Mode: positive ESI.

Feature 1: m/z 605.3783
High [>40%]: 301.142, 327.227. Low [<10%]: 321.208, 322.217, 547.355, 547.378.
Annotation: Ion formula probably C31H58O9P+. This ion alone may not settle the call. Elutes at 2.5 min.

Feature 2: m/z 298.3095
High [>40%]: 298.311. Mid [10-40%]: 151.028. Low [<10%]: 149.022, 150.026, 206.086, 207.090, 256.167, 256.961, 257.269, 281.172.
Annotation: Ion formula probably C19H40NO+. A better scan would help confirm this. Elutes at 2.5 min.

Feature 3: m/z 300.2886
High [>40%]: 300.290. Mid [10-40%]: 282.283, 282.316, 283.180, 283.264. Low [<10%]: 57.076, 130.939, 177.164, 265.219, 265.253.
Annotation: Ion formula probably C18H38NO2+. Elutes at 2.5 min.

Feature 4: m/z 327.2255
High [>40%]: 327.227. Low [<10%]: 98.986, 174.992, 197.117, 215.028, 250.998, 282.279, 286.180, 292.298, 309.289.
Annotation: No confident formula. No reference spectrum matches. Elutes at 2.5 min.

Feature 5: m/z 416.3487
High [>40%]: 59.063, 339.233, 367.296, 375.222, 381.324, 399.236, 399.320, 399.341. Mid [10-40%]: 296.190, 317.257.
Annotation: Mass differences fit NH3 to 399.320. No confident formula. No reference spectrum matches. Elutes at 2.5 min.

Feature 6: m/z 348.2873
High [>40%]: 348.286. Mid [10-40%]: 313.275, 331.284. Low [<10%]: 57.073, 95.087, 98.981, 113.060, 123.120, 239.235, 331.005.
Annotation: Probably NAE 18:1, C20H39NO2, as [M+Na]+. This ion alone may not settle the call. Elutes at 2.6 min.
Peaks: 113.060: C6H9O2+ | 348.286: C20H39NNaO2+ (precursor)

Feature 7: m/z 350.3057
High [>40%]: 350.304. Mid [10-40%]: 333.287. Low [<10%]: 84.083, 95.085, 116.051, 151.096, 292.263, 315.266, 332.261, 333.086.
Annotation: Composition C22H40NO2+; not identified further. Elutes at 2.6 min.

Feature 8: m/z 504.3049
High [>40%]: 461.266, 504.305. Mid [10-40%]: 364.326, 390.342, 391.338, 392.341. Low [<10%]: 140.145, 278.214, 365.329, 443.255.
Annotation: Probably LPE 18:0, C23H48NO7P, as [M+Na]+. Elutes at 2.6 min.

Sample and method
Sample origin: Mus musculus
Strain: C57BL/6
Treatment: high-fat diet
Material: dorsal root ganglia
Time: 24 weeks of age
Study: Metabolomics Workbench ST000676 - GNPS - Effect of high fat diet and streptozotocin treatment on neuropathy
